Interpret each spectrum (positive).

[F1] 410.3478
{89.060, 100}; {239.149, 72} "C10H23O6+"; {133.086, 58}; {85.101, 20} "C6H13+"; {393.320, 13} "C21H45O6+ (NH3 lost)"; {177.112, 9}; {229.217, 6}; {83.086, 5} "C6H11+"; {87.044, 5} "C4H7O2+"; {195.123, 5} "C8H19O5+"; {151.097, 4} "C6H15O4+"; {131.106, 4}; {273.243, 3}; {185.190, 3}
Assignment: Tentatively 2-[2-[2-[2-(2-undecoxyethoxy)ethoxy]ethoxy]ethoxy]ethanol, CCCCCCCCCCCOCCOCCOCCOCCOCCO or a related isomer (C21H44O6, [M+NH4]+). Confidence 0.66. Retention 6.1 min.
Possible structures for C21H44O6 [M+NH4]+ (probability): 2-[2-[2-[2-(2-undecoxyethoxy)ethoxy]ethoxy]ethoxy]ethanol, CCCCCCCCCCCOCCOCCOCCOCCOCCO, p=0.66; CC(C)CCCCCCCCOCCOCCOCCOCCOCCO, p=0.05; other, p=0.29

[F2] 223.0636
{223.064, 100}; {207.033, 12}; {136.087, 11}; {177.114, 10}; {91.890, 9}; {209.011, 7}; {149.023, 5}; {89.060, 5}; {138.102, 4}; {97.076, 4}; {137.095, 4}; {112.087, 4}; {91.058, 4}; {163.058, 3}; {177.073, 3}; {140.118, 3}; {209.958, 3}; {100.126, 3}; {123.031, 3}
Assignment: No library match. No formula scored well. Fragments with one fitting formula: 136.087 C7H10N3+, 97.076 C5H9N2+, 89.060 C4H9O2+. Retention 6.2 min.

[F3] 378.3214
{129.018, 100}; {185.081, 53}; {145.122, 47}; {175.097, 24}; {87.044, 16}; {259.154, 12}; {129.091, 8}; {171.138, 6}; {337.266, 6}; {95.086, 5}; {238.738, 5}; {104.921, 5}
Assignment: Composition C20H44NO5+; not identified further. A better scan would help confirm this. Retention 6.1 min.

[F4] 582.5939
{282.279, 100} "C18H36NO+"; {281.295, 35} "C18H37N2+"; {537.536, 30} "C34H69N2O2+ (C2H7N lost)"; {299.306, 29} "C18H39N2O+"
Assignment: Tentatively N-[2-(hexadecanoylamino)ethyl]octadecanamide, CCCCCCCCCCCCCCCCCC(=O)NCCNC(=O)CCCCCCCCCCCCCCC or a related isomer (C36H72N2O2, [M+NH4]+). Confidence 0.65. Retention 6.2 min.
Possible structures for C36H72N2O2 [M+NH4]+ (probability): N-[2-(hexadecanoylamino)ethyl]octadecanamide, CCCCCCCCCCCCCCCCCC(=O)NCCNC(=O)CCCCCCCCCCCCCCC, p=0.65; other, p=0.35

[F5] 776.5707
{89.060, 100} "C4H9O2+"; {133.086, 59} "C6H13O3+"; {177.112, 16} "C8H17O4+"; {87.044, 13} "C4H7O2+"; {591.360, 7} "C26H55O14+"; {91.057, 7}; {355.071, 4}; {299.065, 4}; {221.139, 3}; {359.028, 3}
Assignment: Tentative composition C38H82NO14+. Class: Organooxygen compounds. Confidence 0.50. Retention 6.2 min.
Possible structures for C38H78O14 [M+NH4]+ (probability): CCCCCCCCCCCCOCCOCCOCCOCCOCCOCCOCCOCCOCCOCCOCCOCCOCCO, p=0.42; other, p=0.58

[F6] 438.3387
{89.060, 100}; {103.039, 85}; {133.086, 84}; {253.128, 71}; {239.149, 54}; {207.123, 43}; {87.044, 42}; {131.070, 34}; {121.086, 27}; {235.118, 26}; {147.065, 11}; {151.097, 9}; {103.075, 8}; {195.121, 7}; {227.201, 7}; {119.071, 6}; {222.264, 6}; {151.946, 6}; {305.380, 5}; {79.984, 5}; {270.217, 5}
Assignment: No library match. No formula scored well. Fragments with one fitting formula: 133.086 C6H13O3+, 131.070 C6H11O3+, 121.086 C5H13O3+, 119.071 C5H11O3+, 103.075 C5H11O2+, 103.039 C4H7O3+, 89.060 C4H9O2+, 87.044 C4H7O2+. Retention 6.2 min.

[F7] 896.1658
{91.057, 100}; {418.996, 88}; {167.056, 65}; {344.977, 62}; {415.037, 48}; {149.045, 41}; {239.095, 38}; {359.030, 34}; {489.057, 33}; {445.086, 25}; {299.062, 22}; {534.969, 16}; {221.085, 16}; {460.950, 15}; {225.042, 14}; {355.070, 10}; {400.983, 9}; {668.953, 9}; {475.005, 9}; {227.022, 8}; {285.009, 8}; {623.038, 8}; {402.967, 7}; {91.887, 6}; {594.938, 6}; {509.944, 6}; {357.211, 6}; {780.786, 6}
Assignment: Likely siloxane background ion. A better scan would help confirm this. Confidence 0.93. Retention 6.1 min.

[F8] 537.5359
{282.279, 100} "C18H36NO+"; {281.295, 33} "C18H37N2+"; {299.306, 26} "C18H39N2O+"; {537.536, 11} "precursor"
Assignment: Likely N-[2-(hexadecanoylamino)ethyl]hexadecanamide, CCCCCCCCCCCCCCCC(=O)NCCNC(=O)CCCCCCCCCCCCCCC or a close isomer (C34H68N2O2, [M+H]+). Class: Fatty Acyls. Confidence 0.73. Retention 6.2 min.
Possible structures for C34H68N2O2 [M+H]+ (probability): N-[2-(hexadecanoylamino)ethyl]hexadecanamide, CCCCCCCCCCCCCCCC(=O)NCCNC(=O)CCCCCCCCCCCCCCC, p=0.73; 2-hexyl-N-[2-(2-hexyldecanoylamino)ethyl]decanamide, CCCCCCCCC(CCCCCC)C(=O)NCCNC(=O)C(CCCCCC)CCCCCCCC, p=0.04; other, p=0.23

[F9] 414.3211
{271.154, 100} "C14H23O5+"; {121.065, 59} "C8H9O+"; {89.060, 46}; {165.091, 36} "C10H13O2+"; {133.086, 20}; {85.101, 14} "C6H13+"; {397.294, 12} "C23H41O5+ (NH3 lost)"; {209.117, 12} "C12H17O3+"; {247.206, 7}; {93.070, 6} "C7H9+"; {291.232, 6}; {177.112, 5}; {183.101, 5} "C10H15O3+"; {147.081, 4} "C10H11O+"; {81.070, 3}
Assignment: Ion C23H44NO5+, likely [M+NH4]+ of C23H40O5; structure open. Confidence 1.00. Retention 6.2 min.
Possible structures for C23H40O5 [M+NH4]+ (probability): CCCCCCC(C)(C)c1ccc(OCCOCCOCCOCCO)cc1, p=0.30; other, p=0.70

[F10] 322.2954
{89.060, 100}; {151.097, 72} "C6H15O4+"; {85.101, 33} "C6H13+"; {199.170, 24}; {305.271, 12}; {133.086, 10}; {131.107, 7} "C7H15O2+"; {299.062, 7}; {229.217, 6} "C14H29O2+ (C3H11NO2 lost)"; {83.086, 5} "C6H11+"; {107.070, 4} "C4H11O3+"; {87.044, 4} "C4H7O2+"; {147.102, 4}; {103.075, 3}
Assignment: Tentatively 2-[2-(2-undecoxyethoxy)ethoxy]ethanol, CCCCCCCCCCCOCCOCCOCCO or a related isomer (C17H36O4, [M+NH4]+). Class: Organooxygen compounds. Confidence 0.67. Retention 6.2 min.
Possible structures for C17H36O4 [M+NH4]+ (probability): 2-[2-(2-undecoxyethoxy)ethoxy]ethanol, CCCCCCCCCCCOCCOCCOCCO, p=0.67; 2-[2-[2-(9-methyldecoxy)ethoxy]ethoxy]ethanol, CC(C)CCCCCCCCOCCOCCOCCO, p=0.07; other, p=0.26

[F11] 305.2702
{89.060, 100}; {85.101, 61} "C6H13+"; {151.097, 40} "C6H15O4+"; {287.238, 18}; {133.086, 13}; {107.070, 13} "C4H11O3+"; {199.170, 10}; {269.227, 8}; {103.075, 8} "C5H11O2+"; {109.101, 7} "C8H13+"; {121.101, 6} "C9H13+"; {159.957, 6}; {135.117, 6} "C10H15+"; {170.911, 5}; {159.117, 5}; {82.046, 4}
Assignment: Tentatively 2-[2-(2-undecoxyethoxy)ethoxy]ethanol, CCCCCCCCCCCOCCOCCOCCO or a related isomer (C17H36O4, [M+H]+). Class: Organooxygen compounds. Confidence 0.69. Retention 6.2 min.
Possible structures for C17H36O4 [M+H]+ (probability): 2-[2-(2-undecoxyethoxy)ethoxy]ethanol, CCCCCCCCCCCOCCOCCOCCO, p=0.69; 2-[2-[2-(8-methyldecoxy)ethoxy]ethoxy]ethanol, CCC(C)CCCCCCCOCCOCCOCCO, p=0.03; other, p=0.28

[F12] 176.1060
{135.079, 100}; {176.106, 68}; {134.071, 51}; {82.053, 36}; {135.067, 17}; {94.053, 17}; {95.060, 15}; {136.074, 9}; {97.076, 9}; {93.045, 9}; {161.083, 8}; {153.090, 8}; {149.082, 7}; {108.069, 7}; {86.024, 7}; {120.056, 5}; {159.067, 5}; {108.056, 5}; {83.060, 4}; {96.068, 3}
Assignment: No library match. No formula scored well. Fragments with one fitting formula: 135.067 C6H7N4+, 134.071 C7H8N3+. Retention 6.2 min.

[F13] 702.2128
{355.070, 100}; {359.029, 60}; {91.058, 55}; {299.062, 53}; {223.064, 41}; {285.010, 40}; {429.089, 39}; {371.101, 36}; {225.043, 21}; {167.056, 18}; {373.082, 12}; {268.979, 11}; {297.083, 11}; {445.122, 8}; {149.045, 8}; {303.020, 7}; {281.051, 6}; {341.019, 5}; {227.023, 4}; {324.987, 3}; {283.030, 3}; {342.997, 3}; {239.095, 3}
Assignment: Likely siloxane background ion. Confidence 0.95. Retention 6.3 min.

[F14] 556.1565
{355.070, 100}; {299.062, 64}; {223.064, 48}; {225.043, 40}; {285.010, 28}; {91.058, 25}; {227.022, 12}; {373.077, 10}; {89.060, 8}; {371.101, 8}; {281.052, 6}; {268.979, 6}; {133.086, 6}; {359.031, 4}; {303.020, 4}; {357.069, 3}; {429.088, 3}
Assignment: Likely siloxane background ion. Confidence 0.95. Retention 6.1 min.

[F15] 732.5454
{89.060, 100} "C4H9O2+"; {133.086, 79} "C6H13O3+"; {87.044, 18} "C4H7O2+"; {172.133, 18} "C9H18NO2+"; {177.112, 17} "C8H17O4+"; {547.331, 16} "C24H51O13+"; {154.123, 11} "C9H16NO+"; {131.071, 7} "C6H11O3+"; {91.891, 7}; {467.984, 7}; {437.276, 5}
Assignment: Tentatively CCCCCCCCCCCCOCCOCCOCCOCCOCCOCCOCCOCCOCCOCCOCCOCCO or a related isomer (C36H74O13, [M+NH4]+). Class: Organooxygen compounds. Confidence 0.56. Retention 6.3 min.
Possible structures for C36H74O13 [M+NH4]+ (probability): CCCCCCCCCCCCOCCOCCOCCOCCOCCOCCOCCOCCOCCOCCOCCOCCO, p=0.56; CCCCCCCCCCCCC(O)COCCOCCOCCOCCOCCOCCOCCOCCOCCOCCOCCO, p=0.03; other, p=0.41

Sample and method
MS platform: Q Exactive
Study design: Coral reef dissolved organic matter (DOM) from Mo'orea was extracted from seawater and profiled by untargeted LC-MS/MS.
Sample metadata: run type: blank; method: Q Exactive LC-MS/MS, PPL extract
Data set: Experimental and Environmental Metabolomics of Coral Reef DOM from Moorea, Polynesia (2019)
